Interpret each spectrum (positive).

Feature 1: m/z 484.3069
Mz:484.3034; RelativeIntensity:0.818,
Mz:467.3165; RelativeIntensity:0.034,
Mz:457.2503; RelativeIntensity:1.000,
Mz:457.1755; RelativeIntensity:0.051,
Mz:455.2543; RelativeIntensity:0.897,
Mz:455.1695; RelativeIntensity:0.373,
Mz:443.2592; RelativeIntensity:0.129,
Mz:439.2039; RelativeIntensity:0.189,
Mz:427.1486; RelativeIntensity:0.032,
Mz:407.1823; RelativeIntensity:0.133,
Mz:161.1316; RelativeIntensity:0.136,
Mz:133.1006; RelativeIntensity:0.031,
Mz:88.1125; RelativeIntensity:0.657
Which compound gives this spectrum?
Low-mass fragments fit 161.1316 C12H17+, 88.1125 C5H14N+. No confident formula. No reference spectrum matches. Retention 0.9 min.

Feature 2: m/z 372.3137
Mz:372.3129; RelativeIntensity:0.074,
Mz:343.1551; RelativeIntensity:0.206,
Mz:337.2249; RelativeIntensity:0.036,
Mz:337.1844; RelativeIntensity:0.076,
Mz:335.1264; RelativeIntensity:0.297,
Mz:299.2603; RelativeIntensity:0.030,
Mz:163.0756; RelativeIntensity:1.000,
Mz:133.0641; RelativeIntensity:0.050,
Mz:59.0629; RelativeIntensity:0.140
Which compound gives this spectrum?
Formula candidates: C21H42NO4+ 0.20. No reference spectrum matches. Retention 1.0 min.

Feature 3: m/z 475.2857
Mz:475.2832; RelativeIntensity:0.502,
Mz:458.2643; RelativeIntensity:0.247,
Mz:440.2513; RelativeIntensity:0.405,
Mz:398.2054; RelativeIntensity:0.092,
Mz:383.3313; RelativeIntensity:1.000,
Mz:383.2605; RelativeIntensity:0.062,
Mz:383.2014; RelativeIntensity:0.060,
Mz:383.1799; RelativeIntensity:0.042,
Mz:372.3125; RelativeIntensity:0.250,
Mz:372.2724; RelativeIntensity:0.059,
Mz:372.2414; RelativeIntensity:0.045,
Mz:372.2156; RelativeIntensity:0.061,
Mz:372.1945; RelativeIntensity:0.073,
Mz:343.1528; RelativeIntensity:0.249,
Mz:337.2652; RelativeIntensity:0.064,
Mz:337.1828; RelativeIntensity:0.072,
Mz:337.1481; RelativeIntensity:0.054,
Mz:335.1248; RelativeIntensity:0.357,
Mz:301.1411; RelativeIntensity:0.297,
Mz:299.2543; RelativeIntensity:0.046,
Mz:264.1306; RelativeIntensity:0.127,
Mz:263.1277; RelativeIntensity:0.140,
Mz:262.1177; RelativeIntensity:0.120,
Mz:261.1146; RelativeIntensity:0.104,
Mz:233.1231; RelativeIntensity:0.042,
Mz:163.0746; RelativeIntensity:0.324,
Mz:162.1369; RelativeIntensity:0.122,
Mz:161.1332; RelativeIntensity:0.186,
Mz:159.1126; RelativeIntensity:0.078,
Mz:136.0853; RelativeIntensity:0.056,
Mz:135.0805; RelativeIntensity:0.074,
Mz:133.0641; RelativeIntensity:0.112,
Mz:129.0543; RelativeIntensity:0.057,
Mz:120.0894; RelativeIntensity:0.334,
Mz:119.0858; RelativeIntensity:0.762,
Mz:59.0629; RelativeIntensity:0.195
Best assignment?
Low-mass fragments fit 161.1332 C12H17+, 119.0858 C9H11+. No confident formula. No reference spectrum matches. Retention 1.0 min.

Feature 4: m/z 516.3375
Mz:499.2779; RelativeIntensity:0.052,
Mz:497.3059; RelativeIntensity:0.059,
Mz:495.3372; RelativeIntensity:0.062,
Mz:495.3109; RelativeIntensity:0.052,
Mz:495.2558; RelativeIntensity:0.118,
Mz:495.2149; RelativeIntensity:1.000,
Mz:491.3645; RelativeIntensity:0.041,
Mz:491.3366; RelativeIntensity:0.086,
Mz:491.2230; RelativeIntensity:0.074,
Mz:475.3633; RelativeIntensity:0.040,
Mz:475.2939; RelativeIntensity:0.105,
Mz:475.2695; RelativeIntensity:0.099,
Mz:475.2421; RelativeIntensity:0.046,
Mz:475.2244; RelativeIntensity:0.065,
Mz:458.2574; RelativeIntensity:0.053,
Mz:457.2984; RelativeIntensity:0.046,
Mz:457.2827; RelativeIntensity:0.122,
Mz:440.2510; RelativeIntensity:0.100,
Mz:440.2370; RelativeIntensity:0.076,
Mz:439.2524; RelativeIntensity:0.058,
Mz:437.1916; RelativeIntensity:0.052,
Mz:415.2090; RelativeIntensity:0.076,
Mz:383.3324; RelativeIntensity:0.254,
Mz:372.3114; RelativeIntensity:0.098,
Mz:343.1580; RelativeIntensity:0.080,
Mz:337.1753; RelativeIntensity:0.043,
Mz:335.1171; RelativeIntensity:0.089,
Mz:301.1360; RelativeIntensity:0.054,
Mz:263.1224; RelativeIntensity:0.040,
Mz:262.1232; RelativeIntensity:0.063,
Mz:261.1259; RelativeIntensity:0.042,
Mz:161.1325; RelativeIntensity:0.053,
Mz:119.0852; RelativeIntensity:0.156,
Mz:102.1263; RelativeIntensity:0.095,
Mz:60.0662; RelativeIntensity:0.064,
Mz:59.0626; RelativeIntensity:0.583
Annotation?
Low-mass fragments fit 161.1325 C12H17+, 119.0852 C9H11+. No confident formula. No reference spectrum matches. Retention 1.1 min.

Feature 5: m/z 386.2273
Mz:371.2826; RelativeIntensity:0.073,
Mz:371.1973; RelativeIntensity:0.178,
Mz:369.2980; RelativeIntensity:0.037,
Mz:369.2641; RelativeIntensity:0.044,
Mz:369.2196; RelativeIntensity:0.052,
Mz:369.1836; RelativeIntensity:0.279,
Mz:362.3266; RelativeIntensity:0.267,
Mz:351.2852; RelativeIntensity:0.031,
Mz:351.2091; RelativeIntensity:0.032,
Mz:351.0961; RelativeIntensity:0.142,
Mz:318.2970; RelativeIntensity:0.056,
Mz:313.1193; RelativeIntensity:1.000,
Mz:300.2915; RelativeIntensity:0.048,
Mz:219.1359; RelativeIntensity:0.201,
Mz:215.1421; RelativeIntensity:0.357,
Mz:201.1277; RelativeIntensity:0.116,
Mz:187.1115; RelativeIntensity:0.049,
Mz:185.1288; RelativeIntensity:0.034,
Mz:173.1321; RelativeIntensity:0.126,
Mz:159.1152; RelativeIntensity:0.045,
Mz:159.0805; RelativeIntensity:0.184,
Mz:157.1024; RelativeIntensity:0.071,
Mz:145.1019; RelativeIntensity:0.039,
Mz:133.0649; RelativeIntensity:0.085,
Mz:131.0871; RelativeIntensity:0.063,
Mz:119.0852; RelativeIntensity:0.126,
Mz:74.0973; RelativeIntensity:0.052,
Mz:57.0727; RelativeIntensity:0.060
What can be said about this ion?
Low-mass fragments fit 173.1321 C13H17+, 119.0852 C9H11+, 74.0973 C4H12N+. No confident formula. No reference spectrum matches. Retention 1.1 min.

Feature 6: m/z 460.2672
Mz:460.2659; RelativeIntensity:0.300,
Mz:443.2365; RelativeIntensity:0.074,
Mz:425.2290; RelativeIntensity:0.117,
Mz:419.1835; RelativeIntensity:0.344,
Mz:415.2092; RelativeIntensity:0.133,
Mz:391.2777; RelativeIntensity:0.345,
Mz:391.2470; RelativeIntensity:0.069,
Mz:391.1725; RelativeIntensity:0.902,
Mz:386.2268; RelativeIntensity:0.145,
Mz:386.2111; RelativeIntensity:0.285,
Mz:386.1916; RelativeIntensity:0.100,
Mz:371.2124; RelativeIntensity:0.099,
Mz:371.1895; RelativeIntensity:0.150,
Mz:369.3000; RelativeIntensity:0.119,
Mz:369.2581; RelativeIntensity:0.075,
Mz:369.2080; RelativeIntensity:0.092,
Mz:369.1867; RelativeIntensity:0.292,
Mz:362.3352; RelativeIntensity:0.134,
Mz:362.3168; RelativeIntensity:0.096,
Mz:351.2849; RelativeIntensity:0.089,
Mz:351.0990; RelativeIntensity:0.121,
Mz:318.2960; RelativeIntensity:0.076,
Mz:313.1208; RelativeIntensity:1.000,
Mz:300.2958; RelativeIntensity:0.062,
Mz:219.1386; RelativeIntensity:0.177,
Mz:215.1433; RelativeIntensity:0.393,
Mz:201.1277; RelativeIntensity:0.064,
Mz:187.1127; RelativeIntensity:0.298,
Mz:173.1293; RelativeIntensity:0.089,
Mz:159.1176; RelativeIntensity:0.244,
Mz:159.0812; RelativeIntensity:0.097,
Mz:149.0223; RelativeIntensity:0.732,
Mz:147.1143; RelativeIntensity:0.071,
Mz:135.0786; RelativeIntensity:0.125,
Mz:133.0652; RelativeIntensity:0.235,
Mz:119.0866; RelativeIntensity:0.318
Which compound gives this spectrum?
Precursor loses H2O + NH3 to 425.2290, C2H7N to 415.2092. Low-mass fragments fit 159.1176 C12H15+. No confident formula. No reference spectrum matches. Retention 1.1 min.

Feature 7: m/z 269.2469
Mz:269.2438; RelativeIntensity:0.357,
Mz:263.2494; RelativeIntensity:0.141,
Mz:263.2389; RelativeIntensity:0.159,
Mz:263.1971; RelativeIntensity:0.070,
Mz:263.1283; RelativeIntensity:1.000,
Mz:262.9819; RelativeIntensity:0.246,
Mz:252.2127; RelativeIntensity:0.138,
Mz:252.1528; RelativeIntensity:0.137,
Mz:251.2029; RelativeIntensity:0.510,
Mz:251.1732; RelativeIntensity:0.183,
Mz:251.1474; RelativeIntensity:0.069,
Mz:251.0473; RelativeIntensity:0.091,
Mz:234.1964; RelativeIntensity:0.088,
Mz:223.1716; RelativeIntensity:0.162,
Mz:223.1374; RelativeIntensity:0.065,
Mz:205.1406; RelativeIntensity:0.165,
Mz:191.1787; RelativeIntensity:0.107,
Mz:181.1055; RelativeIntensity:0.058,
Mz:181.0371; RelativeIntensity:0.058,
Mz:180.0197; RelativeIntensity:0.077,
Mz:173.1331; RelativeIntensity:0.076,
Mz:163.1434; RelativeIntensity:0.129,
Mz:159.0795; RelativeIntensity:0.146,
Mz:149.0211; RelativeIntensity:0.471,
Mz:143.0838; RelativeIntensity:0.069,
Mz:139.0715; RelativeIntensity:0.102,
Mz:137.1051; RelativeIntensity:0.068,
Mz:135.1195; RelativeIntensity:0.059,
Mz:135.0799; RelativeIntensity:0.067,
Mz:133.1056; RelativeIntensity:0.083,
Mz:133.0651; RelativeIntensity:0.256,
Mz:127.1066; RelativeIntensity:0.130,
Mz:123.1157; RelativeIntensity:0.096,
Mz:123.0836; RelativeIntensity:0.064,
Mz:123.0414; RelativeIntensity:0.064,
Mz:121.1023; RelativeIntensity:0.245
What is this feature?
Ion formula probably C17H33O2+. This scan alone may not settle the call. Much of the strong signal is not assigned to this ion. Retention 1.1 min.

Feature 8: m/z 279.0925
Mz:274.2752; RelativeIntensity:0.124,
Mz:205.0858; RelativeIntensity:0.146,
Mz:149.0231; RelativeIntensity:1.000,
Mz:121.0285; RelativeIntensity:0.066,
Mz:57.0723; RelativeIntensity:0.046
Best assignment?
Ion formula probably C18H16OP+. Much of the strong signal is not assigned to this ion. Retention 1.2 min.

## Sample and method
This injection: run type: pooled QC
Project: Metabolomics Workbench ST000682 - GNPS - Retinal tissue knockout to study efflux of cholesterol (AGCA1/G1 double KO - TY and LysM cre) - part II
